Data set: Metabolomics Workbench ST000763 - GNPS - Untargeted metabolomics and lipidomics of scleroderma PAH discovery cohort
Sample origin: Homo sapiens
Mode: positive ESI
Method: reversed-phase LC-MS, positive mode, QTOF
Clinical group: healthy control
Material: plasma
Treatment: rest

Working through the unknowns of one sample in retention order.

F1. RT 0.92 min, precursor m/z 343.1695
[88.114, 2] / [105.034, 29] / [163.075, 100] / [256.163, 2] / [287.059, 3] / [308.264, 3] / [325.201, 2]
Ranked ion formulas (unconfirmed): C24H23O2+ (64% of fragment height). Under C24H23O2+: main product ions: 163.075 C10H11O2+, 105.034 C7H5O+. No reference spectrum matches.

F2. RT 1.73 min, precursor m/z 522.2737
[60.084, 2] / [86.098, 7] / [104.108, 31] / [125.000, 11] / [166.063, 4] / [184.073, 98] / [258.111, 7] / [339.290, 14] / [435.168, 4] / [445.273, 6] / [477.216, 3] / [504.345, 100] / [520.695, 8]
Low-mass fragments fit 104.108 C5H14NO+, 86.098 C5H12N+. Possible markers: 104.108 (choline). No confident formula. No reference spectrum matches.

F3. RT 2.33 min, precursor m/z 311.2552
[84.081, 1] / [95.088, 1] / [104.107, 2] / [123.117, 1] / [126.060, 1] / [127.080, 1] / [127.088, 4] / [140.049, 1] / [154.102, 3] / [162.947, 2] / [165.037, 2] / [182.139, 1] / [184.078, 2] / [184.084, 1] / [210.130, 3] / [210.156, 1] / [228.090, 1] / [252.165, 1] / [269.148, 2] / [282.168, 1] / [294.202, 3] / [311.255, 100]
Low-mass fragments fit 104.107 C5H14NO+, 84.081 C5H10N+. Possible markers: 104.107 (choline), 84.081 (lysine or pipecolate immonium). No confident formula. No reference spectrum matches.
